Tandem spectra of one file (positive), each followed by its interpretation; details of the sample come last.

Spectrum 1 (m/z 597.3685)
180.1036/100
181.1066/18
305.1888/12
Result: Likely Stercobilinogen, CCC1C(=O)NC(Cc2[nH]c(Cc3[nH]c(CC4NC(=O)C(C)C4CC)c(C)c3CCC(=O)O)c(CCC(=O)O)c2C)C1C (C33H48N4O6, [M+H]+). Likely class: Tetrapyrroles and derivatives. Confidence 0.72. Observed at 5.3 min.
Candidates for C33H48N4O6 [M+H]+, with the chance of each: Stercobilinogen, CCC1C(=O)NC(Cc2[nH]c(Cc3[nH]c(CC4NC(=O)C(C)C4CC)c(C)c3CCC(=O)O)c(CCC(=O)O)c2C)C1C, p=0.72; something else, p=0.28
Peak formulas, by exact mass: 180.1036 = C10H14NO2+

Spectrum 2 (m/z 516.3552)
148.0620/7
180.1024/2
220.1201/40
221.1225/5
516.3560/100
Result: Ranked ion formulas (unconfirmed): C27H50NO8+ (84% of fragment height). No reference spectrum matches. Observed at 5.2 min.

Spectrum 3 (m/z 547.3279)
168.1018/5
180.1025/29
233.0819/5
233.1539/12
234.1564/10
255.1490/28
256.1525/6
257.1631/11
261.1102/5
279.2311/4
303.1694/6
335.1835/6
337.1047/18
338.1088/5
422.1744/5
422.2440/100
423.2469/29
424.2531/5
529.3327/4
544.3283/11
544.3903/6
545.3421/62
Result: C32H43N4O4+; most likely C32H42N4O4 as [M+H]+. No structure assigned. This scan alone may not settle the call. Confidence 0.74. Observed at 5.2 min.
Peak formulas, by exact mass: 422.2440 = C25H32N3O3+; 303.1694 = C17H23N2O3+; 257.1631 = C11H21N4O3+; 180.1025 = C10H14NO2+

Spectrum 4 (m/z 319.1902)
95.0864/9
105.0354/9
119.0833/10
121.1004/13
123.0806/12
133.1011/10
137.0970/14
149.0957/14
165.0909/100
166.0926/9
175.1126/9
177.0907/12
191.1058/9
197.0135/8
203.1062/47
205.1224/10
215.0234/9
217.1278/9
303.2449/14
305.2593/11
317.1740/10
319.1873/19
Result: C19H27O4+; most likely C19H26O4 as [M+H]+. No structure assigned. Confidence 0.90. Observed at 5.2 min.
Peak formulas, by exact mass: 205.1224 = C13H17O2+; 203.1062 = C13H15O2+; 177.0907 = C11H13O2+; 175.1126 = C12H15O+; 165.0909 = C10H13O2+; 149.0957 = C10H13O+; 137.0970 = C9H13O+; 133.1011 = C10H13+; 123.0806 = C8H11O+; 121.1004 = C9H13+; 105.0354 = C7H5O+; 95.0864 = C7H11+

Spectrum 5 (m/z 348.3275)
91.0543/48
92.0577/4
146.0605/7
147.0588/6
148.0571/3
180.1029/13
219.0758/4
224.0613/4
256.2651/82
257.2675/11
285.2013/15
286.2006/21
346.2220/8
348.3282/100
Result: Ranked ion formulas (unconfirmed): C23H42NO+ (37% of fragment height). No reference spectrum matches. Observed at 5.3 min.

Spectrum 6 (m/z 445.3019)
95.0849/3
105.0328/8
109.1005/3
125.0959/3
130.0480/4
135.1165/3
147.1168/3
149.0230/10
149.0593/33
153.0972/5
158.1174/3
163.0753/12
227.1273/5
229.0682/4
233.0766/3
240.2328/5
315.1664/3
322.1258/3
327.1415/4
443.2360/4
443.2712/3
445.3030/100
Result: Best ion formula, uncertain: C24H42N2NaO4+. This ion alone may not settle the call. Confidence 0.66. Observed at 5.1 min.
Peak formulas, by exact mass: 445.3030 = precursor; 240.2328 = C15H30NO+; 158.1174 = C8H16NO2+; 130.0480 = C3H9NNaO3+

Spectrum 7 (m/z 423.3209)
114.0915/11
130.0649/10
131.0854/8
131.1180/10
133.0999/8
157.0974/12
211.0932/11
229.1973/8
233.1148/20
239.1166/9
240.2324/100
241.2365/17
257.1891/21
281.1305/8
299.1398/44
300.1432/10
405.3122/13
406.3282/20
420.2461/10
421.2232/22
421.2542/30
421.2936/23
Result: Ion formula C24H43N2O4+; adduct and structure open. This scan alone may not settle the call. Observed at 5.1 min.

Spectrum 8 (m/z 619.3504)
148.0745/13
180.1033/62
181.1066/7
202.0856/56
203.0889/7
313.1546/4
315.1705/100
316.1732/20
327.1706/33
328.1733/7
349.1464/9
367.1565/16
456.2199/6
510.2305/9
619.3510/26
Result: Likely Stercobilinogen, CCC1C(=O)NC(Cc2[nH]c(Cc3[nH]c(CC4NC(=O)C(C)C4CC)c(C)c3CCC(=O)O)c(CCC(=O)O)c2C)C1C (C33H48N4O6, [M+Na]+). Likely class: Tetrapyrroles and derivatives. Confidence 0.72. Observed at 5.3 min.
Candidates for C33H48N4O6 [M+Na]+, with the chance of each: Stercobilinogen, CCC1C(=O)NC(Cc2[nH]c(Cc3[nH]c(CC4NC(=O)C(C)C4CC)c(C)c3CCC(=O)O)c(CCC(=O)O)c2C)C1C, p=0.72; something else, p=0.28
Peak formulas, by exact mass: 619.3510 = precursor; 180.1033 = C10H14NO2+

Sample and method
Source: Homo sapiens
MS platform: impact
Clinical group: type 1 diabetes
Material: feces
Method: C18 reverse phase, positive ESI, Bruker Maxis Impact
Extract: methanol-water (1:1)
Dataset: SEED Grants - - Fecal
Keywords: GNPS, SEED Grants, Metabolomics, Fecal
MassIVE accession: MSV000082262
